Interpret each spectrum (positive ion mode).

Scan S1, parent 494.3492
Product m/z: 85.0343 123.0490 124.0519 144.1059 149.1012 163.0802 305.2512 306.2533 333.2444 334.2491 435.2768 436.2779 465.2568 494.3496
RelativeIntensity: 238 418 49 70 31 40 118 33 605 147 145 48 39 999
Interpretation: Ion formula probably C28H48NO6+. A better scan would help confirm this. Eluted at 5.7 min.

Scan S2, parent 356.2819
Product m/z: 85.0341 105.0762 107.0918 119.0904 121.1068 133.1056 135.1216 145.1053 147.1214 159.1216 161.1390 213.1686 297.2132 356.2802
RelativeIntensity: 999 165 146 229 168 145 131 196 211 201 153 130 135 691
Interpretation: Ion formula probably C20H38NO4+. A better scan would help confirm this. Much of the strong signal is not assigned to this ion. Eluted at 5.7 min.

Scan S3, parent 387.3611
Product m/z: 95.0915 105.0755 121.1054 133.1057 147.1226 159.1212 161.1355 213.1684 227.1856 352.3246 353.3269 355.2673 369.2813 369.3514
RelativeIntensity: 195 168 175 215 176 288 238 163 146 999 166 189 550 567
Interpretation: Ion formula probably C22H47N2O3+. A better scan would help confirm this. Much of the strong signal is not assigned to this ion. Eluted at 5.7 min.

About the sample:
Species: Mus musculus
Mass spectrometer: impact
Sample metadata: extract: 50% methanol; treatment: uninfected control; health: healthy; method: LC-MS C18 positive ESI, maXis Impact; latitude and longitude as deposited: 32.84 N, 117.26 W; time: day 21 post-infection; material: feces; infection phase: post
